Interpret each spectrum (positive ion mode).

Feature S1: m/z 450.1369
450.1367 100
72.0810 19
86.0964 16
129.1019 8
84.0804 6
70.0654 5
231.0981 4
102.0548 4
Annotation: Fragments with one fitting formula: 129.1019 C6H13N2O+, 102.0548 C4H8NO2+, 86.0964 C5H12N+, 84.0804 C5H10N+, 72.0810 C4H10N+, 70.0654 C4H8N+. RT 0.4 min.

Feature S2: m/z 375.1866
136.0616 100
86.0964 92 [C5H12N+]
129.1021 90 [C6H13N2O+]
84.0808 67 [C5H10N+]
147.0762 54 [C5H11N2O3+]
72.0810 44 [C4H10N+]
201.1230 37 [C9H17N2O3+ (loss of C6H10N2O4)]
147.1128 36 [C6H15N2O2+]
84.0443 28 [C4H6NO+]
130.0864 26 [C6H12NO2+]
Annotation: Composition C15H27N4O7+; not identified further. RT 0.4 min.

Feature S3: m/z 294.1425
120.0807 100 [C8H10N+ (loss of C4H11N2NaO4)]
84.0808 83 [C5H10N+]
147.0762 63 [C5H11N2O3+ (loss of C7H10NNaO)]
130.0497 43 [C5H8NO3+ (loss of C7H13N2NaO)]
129.1020 30 [C6H13N2O+ (loss of C6H8NNaO3)]
136.0755 24 [C8H10NO+ (loss of C4H11N2NaO3)]
84.0444 20 [C4H6NO+]
147.1124 13 [C6H15N2O2+ (loss of C6H6NNaO2)]
182.0808 13 [C9H12NO3+ (loss of C3H9N2NaO)]
294.1446 11 [precursor]
Annotation: Tentative composition C12H21N3NaO4+. This ion alone may not settle the call. RT 0.5 min.

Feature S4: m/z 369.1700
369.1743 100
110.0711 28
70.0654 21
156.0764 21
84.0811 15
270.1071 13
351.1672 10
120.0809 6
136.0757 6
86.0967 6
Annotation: Fragments with one fitting formula: 156.0764 C6H10N3O2+, 136.0757 C8H10NO+, 120.0809 C8H10N+, 110.0711 C5H8N3+, 86.0967 C5H12N+, 84.0811 C5H10N+, 70.0654 C4H8N+. RT 0.5 min.

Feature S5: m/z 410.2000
410.1994 100 [precursor]
84.0808 37 [C5H10N+]
129.1019 36 [C6H13N2O+]
169.0583 25 [C5H10N2NaO3+]
136.0757 20 [C8H10NO+]
282.1413 18
110.0713 10 [C5H8N3+]
70.0653 9 [C4H8N+]
365.1810 8
72.0810 8 [C4H10N+]
Annotation: Likely formula C16H29N5O6 ([M+Na]+, ion C16H29N5NaO6+). RT 0.5 min.

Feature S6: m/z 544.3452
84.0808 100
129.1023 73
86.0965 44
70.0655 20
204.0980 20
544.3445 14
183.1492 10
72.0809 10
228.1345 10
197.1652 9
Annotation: Fragments with one fitting formula: 129.1023 C6H13N2O+, 86.0965 C5H12N+, 84.0808 C5H10N+, 72.0809 C4H10N+, 70.0655 C4H8N+. RT 0.6 min.

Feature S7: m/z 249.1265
104.0527 100 [C4H10NS+ (loss of C6H11NO3)]
72.0810 59 [C4H10N+ (loss of C6H11NO3S)]
56.0500 35 [C3H6N+ (loss of C7H15NO3S)]
84.0807 20 [C5H10N+ (loss of C5H11NO3S)]
110.0714 17
74.0602 16 [C3H8NO+ (loss of C7H13NO2S)]
86.0962 15 [C5H12N+ (loss of C5H9NO3S)]
70.0655 9 [C4H8N+ (loss of C6H13NO3S)]
120.0804 8 [C8H10N+ (loss of C2H11NO3S)]
150.0584 8 [C5H12NO2S+ (loss of C5H9NO)]
Annotation: Likely formula C10H20N2O3S ([M+H]+, ion C10H21N2O3S+). Class: Carboxylic acids and derivatives. This scan alone may not settle the call. RT 0.6 min.
Candidates for C10H20N2O3S [M+H]+, with the chance of each: met-val, CSCCC(N)C(=O)NC(C(=O)O)C(C)C (10%); CSCCC(NC(=O)C(N)C(C)C)C(=O)O (5%); none of these (85%)

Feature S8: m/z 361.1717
86.0965 100 [C5H12N+]
129.1022 44 [C6H13N2O+]
84.0810 32 [C5H10N+]
88.0392 32 [C3H6NO2+]
185.0559 23 [C7H9N2O4+ (loss of C7H16N2O3)]
72.0810 23 [C4H10N+]
187.1439 19 [C9H19N2O2+ (loss of C5H6N2O5)]
230.0768 19 [C8H12N3O5+ (loss of C6H13NO2)]
70.0654 18 [C4H8N+]
202.0818 9 [C7H12N3O4+ (loss of C7H13NO3)]
Annotation: Tentative composition C14H25N4O7+. RT 0.6 min.
Candidates for C14H24N4O7 [M+H]+, with the chance of each: Leu-Asp-Asn, CC(C)CC(N)C(=O)NC(CC(=O)O)C(=O)NC(CC(N)=O)C(=O)O (13%); Ile-Asp-Asn, CCC(C)C(N)C(=O)NC(CC(=O)O)C(=O)NC(CC(N)=O)C(=O)O (12%); Asp-Asn-Ile, CCC(C)C(NC(=O)C(CC(N)=O)NC(=O)C(N)CC(=O)O)C(=O)O (8%); none of these (67%)

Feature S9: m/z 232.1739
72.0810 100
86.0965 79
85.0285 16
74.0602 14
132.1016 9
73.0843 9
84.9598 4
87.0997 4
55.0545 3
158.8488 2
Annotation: [M+H]+ of C11H22N2O3; a weak lead is H-Ile-Val-OH, CCC(C)C(N)C(=O)NC(C(=O)O)C(C)C or something close to it. What was isolated is the M+1 isotope of that ion. RT 0.8 min.

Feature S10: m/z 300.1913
187.1075 100 [C8H15N2O3+ (loss of C6H11NO)]
70.0654 56 [C4H8N+]
86.0965 55 [C5H12N+]
183.1493 8 [C10H19N2O+ (loss of C4H7NO3)]
72.0810 6 [C4H10N+]
300.1918 6 [precursor]
84.0808 6 [C5H10N+]
84.0447 5 [C4H6NO+]
161.1960 4
222.1440 4 [C8H20N3O4+ (loss of C6H6)]
Annotation: Likely formula C14H25N3O4 ([M+H]+, ion C14H26N3O4+). RT 0.8 min.
Candidates for C14H25N3O4 [M+H]+, with the chance of each: Ile-Pro-Ala, CCC(C)C(N)C(=O)N1CCCC1C(=O)NC(C)C(=O)O (16%); Leu-Pro-Ala, CC(C)CC(N)C(=O)N1CCCC1C(=O)NC(C)C(=O)O (11%); none of these (73%)

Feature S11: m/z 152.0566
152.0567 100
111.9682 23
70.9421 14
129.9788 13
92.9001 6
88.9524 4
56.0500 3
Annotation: Reads as inorganic or metal-containing ion. RT 0.9 min.

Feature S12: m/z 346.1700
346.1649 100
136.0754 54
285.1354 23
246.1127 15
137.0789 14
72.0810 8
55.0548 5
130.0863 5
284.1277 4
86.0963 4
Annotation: Fragments with one fitting formula: 136.0754 C8H10NO+, 130.0863 C6H12NO2+, 86.0963 C5H12N+, 72.0810 C4H10N+, 55.0548 C4H7+. RT 1.0 min.

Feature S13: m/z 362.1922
203.1024 100 [C8H15N2O4+ (loss of C7H13NO3)]
231.0973 74 [C9H15N2O5+ (loss of C6H13NO2)]
140.0702 57 [C7H10NO2+]
86.0966 34 [C5H12N+]
74.0603 32 [C3H8NO+]
185.0921 28 [C8H13N2O3+ (loss of C7H15NO4)]
84.0443 15 [C4H6NO+]
168.0650 14 [C8H10NO3+ (loss of C7H18N2O4)]
243.1336 12 [C11H19N2O4+ (loss of C4H9NO3)]
132.1015 12 [C6H14NO2+]
Annotation: [M+H]+ of C15H27N3O7; a weak lead is Thr-Glu-Ile, CCC(C)C(NC(=O)C(CCC(=O)O)NC(=O)C(N)C(C)O)C(=O)O or something close to it. Class: Polypeptides. RT 1.2 min.
Candidates for C15H27N3O7 [M+H]+, with the chance of each: Thr-Glu-Leu, CC(C)CC(NC(=O)C(CCC(=O)O)NC(=O)C(N)C(C)O)C(=O)O (25%); Thr-Glu-Ile, CCC(C)C(NC(=O)C(CCC(=O)O)NC(=O)C(N)C(C)O)C(=O)O (9%); none of these (66%)

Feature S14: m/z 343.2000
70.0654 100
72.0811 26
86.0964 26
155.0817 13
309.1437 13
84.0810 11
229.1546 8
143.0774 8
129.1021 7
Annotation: Fragments with one fitting formula: 155.0817 C7H11N2O2+, 129.1021 C6H13N2O+, 86.0964 C5H12N+, 84.0810 C5H10N+, 72.0811 C4H10N+, 70.0654 C4H8N+. Tentative formulas, best first: C20H27N2O3+ (score 0.30, explains 84%). RT 1.2 min.

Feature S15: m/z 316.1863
70.0654 100 [C4H8N+]
229.1551 62 [C11H21N2O3+ (loss of C3H5NO2)]
157.0968 62 [C7H13N2O2+ (loss of C7H13NO3)]
86.0966 42 [C5H12N+]
185.0921 32 [C8H13N2O3+ (loss of C6H13NO2)]
129.1020 10 [C6H13N2O+ (loss of C8H13NO4)]
60.0449 7 [C2H6NO+]
176.9083 6
180.8595 6
88.1115 6 [C5H14N+]
Annotation: [M+H]+ of C14H25N3O5; a weak lead is Ser-Pro-Ile, CCC(C)C(NC(=O)C1CCCN1C(=O)C(N)CO)C(=O)O or something close to it. RT 1.3 min.
Candidates for C14H25N3O5 [M+H]+, with the chance of each: Ser-Pro-Ile, CCC(C)C(NC(=O)C1CCCN1C(=O)C(N)CO)C(=O)O (55%); Ser-Pro-Leu, CC(C)CC(NC(=O)C1CCCN1C(=O)C(N)CO)C(=O)O (10%); none of these (35%)

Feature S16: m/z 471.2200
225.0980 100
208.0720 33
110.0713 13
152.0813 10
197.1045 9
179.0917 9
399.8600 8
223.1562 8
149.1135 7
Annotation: Fragments with one fitting formula: 152.0813 C7H10N3O+, 110.0713 C5H8N3+. RT 1.6 min.

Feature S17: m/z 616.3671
84.0808 100 [C5H10N+]
129.1023 70 [C6H13N2O+]
155.1181 20 [C8H15N2O+]
183.1497 8 [C10H19N2O+]
72.0811 8 [C4H10N+]
101.1076 7 [C5H13N2+]
203.1376 6
187.0718 5
70.0654 5 [C4H8N+]
200.1747 5 [C10H22N3O+]
Annotation: Tentative composition C27H50N7O9+. RT 2.1 min.

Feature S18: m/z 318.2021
159.1128 100 [C7H15N2O2+ (loss of C7H13NO3)]
86.0965 25 [C5H12N+]
72.0809 24 [C4H10N+]
173.1284 20 [C8H17N2O2+ (loss of C6H11NO3)]
187.1078 18 [C8H15N2O3+ (loss of C6H13NO2)]
70.0654 16 [C4H8N+]
102.0913 13 [C5H12NO+]
87.0554 13 [C3H7N2O+]
84.0809 12 [C5H10N+]
60.0448 5 [C2H6NO+]
Annotation: [M+H]+ of C14H27N3O5; a weak lead is Ser-Val-Leu, CC(C)CC(NC(=O)C(NC(=O)C(N)CO)C(C)C)C(=O)O or something close to it. Class: Carboxylic acids and derivatives. RT 2.1 min.
Candidates for C14H27N3O5 [M+H]+, with the chance of each: Ser-Val-Ile, CCC(C)C(NC(=O)C(NC(=O)C(N)CO)C(C)C)C(=O)O (20%); Ser-Val-Leu, CC(C)CC(NC(=O)C(NC(=O)C(N)CO)C(C)C)C(=O)O (15%); Ser-Leu-Val, CC(C)CC(NC(=O)C(N)CO)C(=O)NC(C(=O)O)C(C)C (7%); none of these (58%)

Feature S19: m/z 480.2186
110.0712 100 [C5H8N3+]
251.1512 20 [C14H21NO3+•]
223.1558 17 [C11H19N4O+]
86.0965 14 [C5H12N+]
348.1678 12
178.1334 12 [C10H16N3+]
480.2236 6 [precursor]
70.0653 5 [C4H8N+]
84.0808 5 [C5H10N+]
250.1663 5 [C12H20N5O+]
Annotation: Tentative composition C20H30N7O7+. RT 2.1 min.

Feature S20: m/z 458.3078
458.3086 100 [precursor]
86.0964 89 [C5H12N+]
197.1031 65 [C8H13N4O2+]
70.0654 61 [C4H8N+]
129.1018 40 [C6H13N2O+]
84.0808 26 [C5H10N+]
72.0809 21 [C4H10N+]
214.1296 19 [C8H16N5O2+]
345.2238 12 [C14H29N6O4+ (loss of C6H11NO)]
232.1403 9 [C8H18N5O3+]
Annotation: Likely formula C20H39N7O5 ([M+H]+, ion C20H40N7O5+). RT 2.2 min.

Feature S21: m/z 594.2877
110.0711 100 [C5H8N3+]
209.1394 50 [C10H17N4O+]
237.1339 29
164.1183 21 [C9H14N3+]
72.0811 6 [C4H10N+]
86.0961 4 [C5H12N+]
481.2032 4
70.0654 4
206.1271 4
178.1326 3
Annotation: Tentative composition C26H40N7O9+. RT 2.2 min.

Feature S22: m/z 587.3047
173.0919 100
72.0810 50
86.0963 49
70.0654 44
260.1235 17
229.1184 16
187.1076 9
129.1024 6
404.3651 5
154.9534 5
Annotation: Fragments with one fitting formula: 173.0919 C7H13N2O3+, 129.1024 C6H13N2O+, 86.0963 C5H12N+, 72.0810 C4H10N+, 70.0654 C4H8N+. RT 2.2 min.

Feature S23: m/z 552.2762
225.0982 100 [C9H13N4O3+]
110.0712 60 [C5H8N3+]
453.2055 28
208.0716 26 [C9H10N3O3+]
86.0964 16 [C5H12N+]
166.0613 15 [C7H8N3O2+]
197.1029 9 [C8H13N4O2+]
179.0931 9 [C8H11N4O+]
223.1548 9
167.0929 8 [C7H11N4O+]
Annotation: Tentative composition C24H38N7O8+. Class: Polypeptides. RT 2.3 min.

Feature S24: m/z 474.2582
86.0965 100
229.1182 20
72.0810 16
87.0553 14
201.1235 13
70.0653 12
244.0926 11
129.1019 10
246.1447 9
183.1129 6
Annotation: Fragments with one fitting formula: 129.1019 C6H13N2O+, 87.0553 C3H7N2O+, 86.0965 C5H12N+, 72.0810 C4H10N+, 70.0653 C4H8N+. RT 2.3 min.

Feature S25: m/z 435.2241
70.0654 100 [C4H8N+]
217.1179 76 [C9H17N2O4+]
86.0967 30 [C5H12N+]
120.0807 27 [C8H10N+]
191.1174 7 [C11H15N2O+]
72.0809 7 [C4H10N+]
129.1022 7 [C6H13N2O+]
84.0808 6 [C5H10N+]
279.1333 6 [C14H19N2O4+ (loss of C7H12N2O2)]
102.0541 5 [C4H8NO2+]
Annotation: Tentative composition C21H31N4O6+. This ion alone may not settle the call. RT 2.3 min.

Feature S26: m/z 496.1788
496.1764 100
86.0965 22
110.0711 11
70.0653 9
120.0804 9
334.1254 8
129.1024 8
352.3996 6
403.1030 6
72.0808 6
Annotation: Neutral losses: C6H10O5 to 334.1254. Fragments with one fitting formula: 129.1024 C6H13N2O+, 120.0804 C8H10N+, 110.0711 C5H8N3+, 86.0965 C5H12N+, 72.0808 C4H10N+, 70.0653 C4H8N+. RT 2.4 min.

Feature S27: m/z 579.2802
86.0964 100 [C5H12N+]
228.0980 92 [C9H14N3O4+]
299.1340 77
159.0764 50 [C6H11N2O3+]
131.0812 49 [C5H11N2O2+]
317.1461 36 [C12H21N4O6+]
246.1089 28 [C9H16N3O5+]
157.1339 20 [C8H17N2O+]
263.1427 11
60.0450 10 [C2H6NO+]
Annotation: Likely formula C23H42N6O9S ([M+H]+, ion C23H43N6O9S+). Class: Polypeptides. RT 2.4 min.

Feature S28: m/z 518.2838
86.0965 100 [C5H12N+]
72.0810 30 [C4H10N+]
173.1286 28 [C8H17N2O2+]
129.1019 27 [C6H13N2O+]
70.0653 24 [C4H8N+]
84.0808 15 [C5H10N+]
159.0761 15 [C6H11N2O3+]
201.1230 15 [C9H17N2O3+]
159.1129 12 [C7H15N2O2+]
74.0602 12 [C3H8NO+]
Annotation: Likely formula C22H39N5O9 ([M+H]+, ion C22H40N5O9+). This scan alone may not settle the call. RT 2.5 min.

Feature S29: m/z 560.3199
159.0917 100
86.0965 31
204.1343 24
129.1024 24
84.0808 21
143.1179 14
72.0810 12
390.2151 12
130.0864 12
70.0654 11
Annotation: Fragments with one fitting formula: 159.0917 C10H11N2+, 143.1179 C7H15N2O+, 130.0864 C6H12NO2+, 129.1024 C6H13N2O+, 86.0965 C5H12N+, 84.0808 C5H10N+, 72.0810 C4H10N+, 70.0654 C4H8N+. RT 2.6 min.

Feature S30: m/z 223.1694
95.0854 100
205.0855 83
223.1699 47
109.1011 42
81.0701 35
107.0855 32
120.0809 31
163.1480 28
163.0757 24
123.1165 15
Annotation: Neutral losses: C2H4O2 to 163.1480. Fragments with one fitting formula: 163.1480 C12H19+, 123.1165 C9H15+, 109.1011 C8H13+, 107.0855 C8H11+, 95.0854 C7H11+, 81.0701 C6H9+. RT 2.6 min.

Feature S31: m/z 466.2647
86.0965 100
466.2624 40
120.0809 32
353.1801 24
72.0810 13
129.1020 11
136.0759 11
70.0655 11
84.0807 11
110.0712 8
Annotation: Fragments with one fitting formula: 136.0759 C8H10NO+, 129.1020 C6H13N2O+, 120.0809 C8H10N+, 110.0712 C5H8N3+, 86.0965 C5H12N+, 84.0807 C5H10N+, 72.0810 C4H10N+, 70.0655 C4H8N+. RT 2.8 min.

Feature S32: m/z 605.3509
159.1128 100 [C7H15N2O2+]
72.0810 98 [C4H10N+]
187.1074 64 [C8H15N2O3+]
86.0965 42 [C5H12N+]
357.1766 28
171.0764 23 [C7H11N2O3+]
173.1287 23 [C8H17N2O2+]
70.0652 12 [C4H8N+]
339.1650 11
270.1439 9 [C12H20N3O4+]
Annotation: Likely formula C26H48N6O10 ([M+H]+, ion C26H49N6O10+). RT 2.8 min.

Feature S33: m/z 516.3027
86.0964 100 [C5H12N+]
72.0810 52 [C4H10N+]
70.0654 37 [C4H8N+]
203.1020 28 [C8H15N2O4+]
215.1395 12 [C10H19N2O3+]
187.1440 11 [C9H19N2O2+]
213.1599 9 [C11H21N2O2+]
129.1025 9 [C6H13N2O+]
120.0807 9 [C8H10N+]
143.1169 7 [C7H15N2O+]
Annotation: Likely formula C23H41N5O8 ([M+H]+, ion C23H42N5O8+). RT 2.9 min.

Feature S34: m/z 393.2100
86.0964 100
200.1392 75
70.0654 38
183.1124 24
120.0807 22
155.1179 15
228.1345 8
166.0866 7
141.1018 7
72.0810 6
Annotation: Fragments with one fitting formula: 166.0866 C9H12NO2+, 155.1179 C8H15N2O+, 141.1018 C7H13N2O+, 120.0807 C8H10N+, 86.0964 C5H12N+, 72.0810 C4H10N+, 70.0654 C4H8N+. Tentative formulas, best first: C14H29N6O7+ (score 0.11, explains 90%). RT 2.9 min.

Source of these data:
Sample origin: Rattus
Acquired on: Q Exactive
Preparation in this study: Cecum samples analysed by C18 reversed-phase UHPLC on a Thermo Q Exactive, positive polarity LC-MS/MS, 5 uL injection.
Material: cecum
Method: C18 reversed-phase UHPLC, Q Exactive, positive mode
Data set: SEED - Rat Cecum
